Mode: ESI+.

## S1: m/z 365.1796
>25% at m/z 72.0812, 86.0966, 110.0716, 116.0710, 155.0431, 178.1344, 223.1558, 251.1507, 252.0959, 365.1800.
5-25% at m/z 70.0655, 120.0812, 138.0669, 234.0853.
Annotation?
Ion C15H26N4NaO5+, likely [M+Na]+ of C15H26N4O5; structure open. This ion alone may not settle the call. It comes off at 67 s.
Peaks:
  365.1800 = C15H26N4NaO5+ (precursor)
  252.0959 = C9H15N3NaO4+
  251.1507 = C12H19N4O2+
  234.0853 = C9H13N3NaO3+
  223.1558 = C11H19N4O+
  178.1344 = C10H16N3+
  155.0431 = C4H8N2NaO3+
  138.0669 = C6H8N3O+
  120.0812 = C8H10N+
  116.0710 = C5H10NO2+
  110.0716 = C5H8N3+
  86.0966 = C5H12N+
  72.0812 = C4H10N+
  70.0655 = C4H8N+

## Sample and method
Source: Mus musculus
Mass spectrometer: Q-Exactive
Preparation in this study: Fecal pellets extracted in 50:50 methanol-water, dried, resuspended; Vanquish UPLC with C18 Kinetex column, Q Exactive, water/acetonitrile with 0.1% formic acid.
Material: feces
Data set: assorted dataset
